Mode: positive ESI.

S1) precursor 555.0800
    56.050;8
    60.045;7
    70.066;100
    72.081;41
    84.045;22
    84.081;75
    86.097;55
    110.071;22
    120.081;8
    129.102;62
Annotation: Fragments with one fitting formula: 129.102 C6H13N2O+, 120.081 C8H10N+, 110.071 C5H8N3+, 86.097 C5H12N+, 84.081 C5H10N+, 84.045 C4H6NO+, 72.081 C4H10N+, 70.066 C4H8N+, 60.045 C2H6NO+, 56.050 C3H6N+. Often a marker: 110.071 (histidine immonium), 86.097 (leucine or isoleucine immonium), 84.081 (lysine or pipecolate immonium); isomers are possible. Formula: undetermined. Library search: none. Retention time: 179 s.

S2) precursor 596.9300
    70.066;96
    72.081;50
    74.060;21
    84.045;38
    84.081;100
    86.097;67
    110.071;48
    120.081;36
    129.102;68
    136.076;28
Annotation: Fragments with one fitting formula: 129.102 C6H13N2O+, 120.081 C8H10N+, 110.071 C5H8N3+, 86.097 C5H12N+, 84.081 C5H10N+, 84.045 C4H6NO+, 74.060 C3H8NO+, 72.081 C4H10N+, 70.066 C4H8N+. Often a marker: 120.081 (phenylalanine immonium), 110.071 (histidine immonium), 86.097 (leucine or isoleucine immonium); isomers are possible. Formula: undetermined. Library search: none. Retention time: 209 s.

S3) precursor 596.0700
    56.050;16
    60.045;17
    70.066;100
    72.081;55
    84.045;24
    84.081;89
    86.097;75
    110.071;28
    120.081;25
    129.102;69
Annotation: Fragments with one fitting formula: 129.102 C6H13N2O+, 120.081 C8H10N+, 110.071 C5H8N3+, 86.097 C5H12N+, 84.081 C5H10N+, 84.045 C4H6NO+, 72.081 C4H10N+, 70.066 C4H8N+, 60.045 C2H6NO+, 56.050 C3H6N+. Often a marker: 120.081 (phenylalanine immonium), 110.071 (histidine immonium), 86.097 (leucine or isoleucine immonium); isomers are possible. Formula: undetermined. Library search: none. Retention time: 209 s.

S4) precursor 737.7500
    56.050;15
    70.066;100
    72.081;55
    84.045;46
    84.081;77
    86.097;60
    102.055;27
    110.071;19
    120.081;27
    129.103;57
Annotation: Tentative formulas, best first: C47H97N2O3+ 0.71. Top candidate: [M+H]+ of C47H96N2O3. Under C47H97N2O3+: peaks explained: 129.103 C6H13N2O+, 120.081 C8H10N+, 102.055 C4H8NO2+, 86.097 C5H12N+, 84.081 C5H10N+, 84.045 C4H6NO+, 72.081 C4H10N+, 70.066 C4H8N+, 56.050 C3H6N+. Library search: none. Retention time: 213 s.

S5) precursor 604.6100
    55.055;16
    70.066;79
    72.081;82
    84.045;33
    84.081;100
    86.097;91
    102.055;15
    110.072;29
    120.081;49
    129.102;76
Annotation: Fragments with one fitting formula: 129.102 C6H13N2O+, 120.081 C8H10N+, 110.072 C5H8N3+, 102.055 C4H8NO2+, 86.097 C5H12N+, 84.081 C5H10N+, 84.045 C4H6NO+, 72.081 C4H10N+, 70.066 C4H8N+, 55.055 C4H7+. Often a marker: 120.081 (phenylalanine immonium), 110.072 (histidine immonium), 86.097 (leucine or isoleucine immonium); isomers are possible. Formula: undetermined. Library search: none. Retention time: 221 s.

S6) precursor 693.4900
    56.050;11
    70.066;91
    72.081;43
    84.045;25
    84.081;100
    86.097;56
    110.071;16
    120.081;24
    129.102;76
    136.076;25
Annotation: Fragments with one fitting formula: 136.076 C8H10NO+, 129.102 C6H13N2O+, 120.081 C8H10N+, 110.071 C5H8N3+, 86.097 C5H12N+, 84.081 C5H10N+, 84.045 C4H6NO+, 72.081 C4H10N+, 70.066 C4H8N+, 56.050 C3H6N+. Often a marker: 136.076 (tyrosine immonium), 120.081 (phenylalanine immonium), 110.071 (histidine immonium); isomers are possible. Tentative formulas, best first: C35H69N2O11+ 0.21. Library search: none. Retention time: 221 s.

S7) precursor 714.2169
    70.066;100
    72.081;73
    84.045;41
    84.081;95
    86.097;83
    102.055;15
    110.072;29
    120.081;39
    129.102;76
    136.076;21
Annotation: Fragments with one fitting formula: 136.076 C8H10NO+, 129.102 C6H13N2O+, 120.081 C8H10N+, 110.072 C5H8N3+, 102.055 C4H8NO2+, 86.097 C5H12N+, 84.081 C5H10N+, 84.045 C4H6NO+, 72.081 C4H10N+, 70.066 C4H8N+. Often a marker: 136.076 (tyrosine immonium), 120.081 (phenylalanine immonium), 110.072 (histidine immonium); isomers are possible. Formula: undetermined. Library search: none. Retention time: 221 s.

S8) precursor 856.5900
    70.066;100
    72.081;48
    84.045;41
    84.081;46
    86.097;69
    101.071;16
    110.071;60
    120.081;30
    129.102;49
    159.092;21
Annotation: Fragments with one fitting formula: 159.092 C10H11N2+, 129.102 C6H13N2O+, 120.081 C8H10N+, 110.071 C5H8N3+, 101.071 C4H9N2O+, 86.097 C5H12N+, 84.081 C5H10N+, 84.045 C4H6NO+, 72.081 C4H10N+, 70.066 C4H8N+. Often a marker: 159.092 (tryptophan immonium), 120.081 (phenylalanine immonium), 110.071 (histidine immonium); isomers are possible. Formula: undetermined. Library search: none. Retention time: 244 s.

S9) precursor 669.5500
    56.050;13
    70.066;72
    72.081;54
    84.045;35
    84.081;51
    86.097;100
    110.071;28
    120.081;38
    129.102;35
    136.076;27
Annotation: Fragments with one fitting formula: 136.076 C8H10NO+, 129.102 C6H13N2O+, 120.081 C8H10N+, 110.071 C5H8N3+, 86.097 C5H12N+, 84.081 C5H10N+, 84.045 C4H6NO+, 72.081 C4H10N+, 70.066 C4H8N+, 56.050 C3H6N+. Often a marker: 136.076 (tyrosine immonium), 120.081 (phenylalanine immonium), 110.071 (histidine immonium); isomers are possible. Formula: undetermined. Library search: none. Retention time: 268 s.

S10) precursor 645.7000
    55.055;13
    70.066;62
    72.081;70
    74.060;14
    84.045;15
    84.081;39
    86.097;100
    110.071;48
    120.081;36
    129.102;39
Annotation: Fragments with one fitting formula: 129.102 C6H13N2O+, 120.081 C8H10N+, 110.071 C5H8N3+, 86.097 C5H12N+, 84.081 C5H10N+, 84.045 C4H6NO+, 74.060 C3H8NO+, 72.081 C4H10N+, 70.066 C4H8N+, 55.055 C4H7+. Often a marker: 120.081 (phenylalanine immonium), 110.071 (histidine immonium), 86.097 (leucine or isoleucine immonium); isomers are possible. Tentative formulas, best first: C44H89N2+ 0.15. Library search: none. Retention time: 271 s.

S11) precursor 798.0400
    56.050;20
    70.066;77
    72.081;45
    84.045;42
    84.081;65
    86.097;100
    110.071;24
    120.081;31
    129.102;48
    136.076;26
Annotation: Fragments with one fitting formula: 136.076 C8H10NO+, 129.102 C6H13N2O+, 120.081 C8H10N+, 110.071 C5H8N3+, 86.097 C5H12N+, 84.081 C5H10N+, 84.045 C4H6NO+, 72.081 C4H10N+, 70.066 C4H8N+, 56.050 C3H6N+. Often a marker: 136.076 (tyrosine immonium), 120.081 (phenylalanine immonium), 110.071 (histidine immonium); isomers are possible. Formula: undetermined. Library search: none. Retention time: 273 s.

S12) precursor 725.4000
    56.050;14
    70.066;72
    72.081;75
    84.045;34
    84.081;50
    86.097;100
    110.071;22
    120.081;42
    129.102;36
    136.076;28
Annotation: Fragments with one fitting formula: 136.076 C8H10NO+, 129.102 C6H13N2O+, 120.081 C8H10N+, 110.071 C5H8N3+, 86.097 C5H12N+, 84.081 C5H10N+, 84.045 C4H6NO+, 72.081 C4H10N+, 70.066 C4H8N+, 56.050 C3H6N+. Often a marker: 136.076 (tyrosine immonium), 120.081 (phenylalanine immonium), 110.071 (histidine immonium); isomers are possible. Formula: undetermined. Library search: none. Retention time: 278 s.

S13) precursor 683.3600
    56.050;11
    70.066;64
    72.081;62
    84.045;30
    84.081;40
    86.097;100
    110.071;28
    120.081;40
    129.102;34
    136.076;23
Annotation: Fragments with one fitting formula: 136.076 C8H10NO+, 129.102 C6H13N2O+, 120.081 C8H10N+, 110.071 C5H8N3+, 86.097 C5H12N+, 84.081 C5H10N+, 84.045 C4H6NO+, 72.081 C4H10N+, 70.066 C4H8N+, 56.050 C3H6N+. Often a marker: 136.076 (tyrosine immonium), 120.081 (phenylalanine immonium), 110.071 (histidine immonium); isomers are possible. Tentative formulas, best first: C30H55N2O15+ 0.23. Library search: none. Retention time: 278 s.

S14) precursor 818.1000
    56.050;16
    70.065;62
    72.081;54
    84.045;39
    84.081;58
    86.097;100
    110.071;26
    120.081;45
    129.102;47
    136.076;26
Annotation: Fragments with one fitting formula: 136.076 C8H10NO+, 129.102 C6H13N2O+, 120.081 C8H10N+, 110.071 C5H8N3+, 86.097 C5H12N+, 84.081 C5H10N+, 84.045 C4H6NO+, 72.081 C4H10N+, 70.065 C4H8N+, 56.050 C3H6N+. Often a marker: 136.076 (tyrosine immonium), 120.081 (phenylalanine immonium), 110.071 (histidine immonium); isomers are possible. Formula: undetermined. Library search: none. Retention time: 282 s.

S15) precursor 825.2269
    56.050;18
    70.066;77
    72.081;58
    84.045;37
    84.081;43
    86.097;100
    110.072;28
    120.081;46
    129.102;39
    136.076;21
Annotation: Fragments with one fitting formula: 136.076 C8H10NO+, 129.102 C6H13N2O+, 120.081 C8H10N+, 110.072 C5H8N3+, 86.097 C5H12N+, 84.081 C5H10N+, 84.045 C4H6NO+, 72.081 C4H10N+, 70.066 C4H8N+, 56.050 C3H6N+. Often a marker: 136.076 (tyrosine immonium), 120.081 (phenylalanine immonium), 110.072 (histidine immonium); isomers are possible. Formula: undetermined. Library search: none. Retention time: 301 s.

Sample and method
Sample origin: Mus musculus
Acquired on: Q Exactive
Study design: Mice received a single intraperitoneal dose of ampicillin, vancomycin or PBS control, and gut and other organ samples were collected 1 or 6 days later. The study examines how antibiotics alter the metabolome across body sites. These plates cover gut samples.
Material: jejunum
Method: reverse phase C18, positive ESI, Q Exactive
Extract: methanol-water (1:1)
Dataset: ABX 3D Mouse Plates 1-16
Tags: 3DMouse
